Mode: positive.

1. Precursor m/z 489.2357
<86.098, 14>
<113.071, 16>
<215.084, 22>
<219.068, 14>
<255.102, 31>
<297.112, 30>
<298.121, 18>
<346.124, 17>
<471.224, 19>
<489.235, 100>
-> Precursor loses H2O to 471.224. By mass alone: 86.098 C5H12N+. Commonly read as 86.098 (leucine or isoleucine immonium), though other structures fit. Candidate ion formulas, none certain: C29H33N2O5+, score 0.18. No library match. Retention time: 197 s.

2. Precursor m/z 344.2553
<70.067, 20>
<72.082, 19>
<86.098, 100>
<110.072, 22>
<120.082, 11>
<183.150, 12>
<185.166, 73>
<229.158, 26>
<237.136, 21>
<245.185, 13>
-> C17H34N3O4+; most likely C17H33N3O4 as [M+H]+. No structure assigned. This scan alone may not settle the call. Confidence 0.92. Retention time: 198 s.
Structure candidates for C17H33N3O4 [M+H]+, most likely first: Val-Ile-Leu, CCC(C)C(NC(=O)C(N)C(C)C)C(=O)NC(CC(C)C)C(=O)O 5%; Leu-Val-Leu, CC(C)CC(N)C(=O)NC(C(=O)NC(CC(C)C)C(=O)O)C(C)C 4%; Leu-Val-Ile, CCC(C)C(NC(=O)C(NC(=O)C(N)CC(C)C)C(C)C)C(=O)O 3%; not listed 88%
Assigned peaks: 70.067 = C4H8N+; 72.082 = C4H10N+; 86.098 = C5H12N+; 110.072 = C5H8N3+; 120.082 = C8H10N+; 183.150 = C10H19N2O+; 185.166 = C10H21N2O+; 245.185 = C12H25N2O3+ loss of C5H9NO

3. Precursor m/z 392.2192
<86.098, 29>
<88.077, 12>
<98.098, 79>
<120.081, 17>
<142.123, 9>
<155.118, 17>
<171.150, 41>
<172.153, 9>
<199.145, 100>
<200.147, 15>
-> Best ion formula, uncertain: C20H30N3O5+. Confidence 0.62. Retention time: 199 s.
Assigned peaks: 86.098 = C5H12N+; 88.077 = C4H10NO+; 98.098 = C6H12N+; 120.081 = C8H10N+; 142.123 = C8H16NO+; 155.118 = C8H15N2O+; 171.150 = C9H19N2O+; 199.145 = C10H19N2O2+

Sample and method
Species: Mus musculus
Instrument: maXis
Study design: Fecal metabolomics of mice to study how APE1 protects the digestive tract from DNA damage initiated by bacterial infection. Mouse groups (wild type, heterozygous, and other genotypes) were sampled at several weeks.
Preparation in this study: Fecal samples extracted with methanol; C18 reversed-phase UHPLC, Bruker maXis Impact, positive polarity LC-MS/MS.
Extract: methanol
Method: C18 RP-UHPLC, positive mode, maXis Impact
Material: feces
Study: SEED Mouse Fecal
